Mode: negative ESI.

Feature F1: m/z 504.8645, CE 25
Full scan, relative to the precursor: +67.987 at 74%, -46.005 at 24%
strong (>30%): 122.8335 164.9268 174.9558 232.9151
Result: Reads as inorganic or metal-containing ion. Estimated probability 0.65. Retention 1336 s.

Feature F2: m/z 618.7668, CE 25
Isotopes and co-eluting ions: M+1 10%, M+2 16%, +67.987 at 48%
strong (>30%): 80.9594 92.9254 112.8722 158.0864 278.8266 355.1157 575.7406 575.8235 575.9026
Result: Reads as inorganic or metal-containing ion. Estimated probability 0.65. Retention 1173 s.

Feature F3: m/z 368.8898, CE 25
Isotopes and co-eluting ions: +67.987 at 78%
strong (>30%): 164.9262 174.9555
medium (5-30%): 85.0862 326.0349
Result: Reads as inorganic or metal-containing ion. Estimated probability 0.65. Retention 1296 s.

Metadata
Organism: Homo sapiens
MS platform: Thermo Q Exactive Orbitrap
Sample metadata: a blank or control run
Study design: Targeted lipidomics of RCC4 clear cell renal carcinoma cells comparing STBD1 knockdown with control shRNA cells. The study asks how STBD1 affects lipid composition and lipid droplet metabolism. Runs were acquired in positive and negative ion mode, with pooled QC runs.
Extract: methanol-chloroform lipid extraction
Medium: DMEM with 10% fetal bovine serum
Method: negative ion mode
Strain: RCC4
Material: renal cancer cells
Genotype: control shRNA (shNC)
Title: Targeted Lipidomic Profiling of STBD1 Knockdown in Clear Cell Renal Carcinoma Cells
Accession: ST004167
